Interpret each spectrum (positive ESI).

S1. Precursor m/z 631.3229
- 56.083 (5),
- 60.056 (7),
- 62.997 (6),
- 70.066 (100) = C4H8N+,
- 72.081 (13) = C4H10N+,
- 76.950 (7),
- 83.105 (7),
- 86.097 (17) = C5H12N+,
- 98.913 (7),
- 112.087 (12) = C5H10N3+,
- 129.103 (12) = C6H13N2O+,
- 132.010 (7),
- 154.152 (8),
- 183.125 (16) = C8H15N4O+,
- 187.108 (8) = C8H15N2O3+,
- 187.949 (7) = CH2NO8S+,
- 213.087 (11) = C9H13N2O4+,
- 217.119 (12),
- 227.117 (9),
- 229.155 (17) = C11H21N2O3+,
- 244.131 (13),
- 245.996 (6),
- 255.110 (18) = C10H15N4O4+,
- 272.137 (15) = C10H18N5O4+,
- 302.876 (7),
- 307.028 (6),
- 356.981 (6),
- 631.330 (8) = C26H47N8O8S+ (precursor)
Identity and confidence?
C26H47N8O8S+; most likely C26H46N8O8S as [M+H]+. No structure assigned. A better scan would help confirm this. Retention 1.8 min.

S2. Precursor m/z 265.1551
- 55.055 (5) = C4H7+,
- 62.019 (3),
- 72.081 (100) = C4H10N+,
- 86.097 (2),
- 120.081 (10) = C8H10N+,
- 129.102 (2),
- 166.087 (15) = C9H12NO2+ loss of C5H9NO,
- 223.944 (2),
- 265.155 (4) = C14H21N2O3+ (precursor)
Annotation?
Likely Valylphenylalanine, CC(C)C(N)C(=O)NC(Cc1ccccc1)C(=O)O or a close isomer (C14H20N2O3, [M+H]+). Class: Carboxylic acids and derivatives. Retention 1.8 min.
Structure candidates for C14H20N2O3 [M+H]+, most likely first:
Valylphenylalanine, CC(C)C(N)C(=O)NC(Cc1ccccc1)C(=O)O: 77%
none of these: 23%

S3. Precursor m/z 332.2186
- 56.050 (3),
- 70.066 (8) = C4H8N+,
- 72.081 (26) = C4H10N+,
- 74.060 (17) = C3H8NO+,
- 84.045 (4),
- 84.081 (3),
- 86.097 (41) = C5H12N+,
- 90.055 (3),
- 101.071 (13) = C4H9N2O+,
- 118.086 (3),
- 120.081 (2),
- 128.107 (8) = C7H14NO+,
- 129.103 (8) = C6H13N2O+,
- 132.102 (3),
- 142.123 (10) = C8H16NO+,
- 152.107 (2),
- 155.119 (2),
- 167.082 (7) = C8H11N2O2+,
- 173.129 (100) = C8H17N2O2+,
- 183.114 (3),
- 187.109 (8) = C8H15N2O3+,
- 187.144 (35) = C9H19N2O2+,
- 201.124 (27) = C9H17N2O3+,
- 215.140 (17) = C10H19N2O3+,
- 219.134 (14) = C9H19N2O4+,
- 231.170 (2),
- 233.149 (3)
Identity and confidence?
C15H30N3O5+; most likely C15H29N3O5 as [M+H]+. No structure assigned. Retention 1.8 min.
Structure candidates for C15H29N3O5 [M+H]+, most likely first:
Thr-Val-Leu, CC(C)CC(NC(=O)C(NC(=O)C(N)C(C)O)C(C)C)C(=O)O: 20%
Thr-Val-Ile, CCC(C)C(NC(=O)C(NC(=O)C(N)C(C)O)C(C)C)C(=O)O: 14%
none of these: 66%

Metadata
Instrument: Q Exactive
Preparation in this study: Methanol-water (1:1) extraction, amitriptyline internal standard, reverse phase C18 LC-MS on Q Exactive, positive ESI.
Sample metadata: method: C18 reverse phase, positive ESI, Q Exactive; setting: anaerobic; treatment: IQ; run type: medium control; time: 24 h; extract: methanol-water (1:1); medium: diluted BHI
Data set: Bacteroides thetaiotaomicron
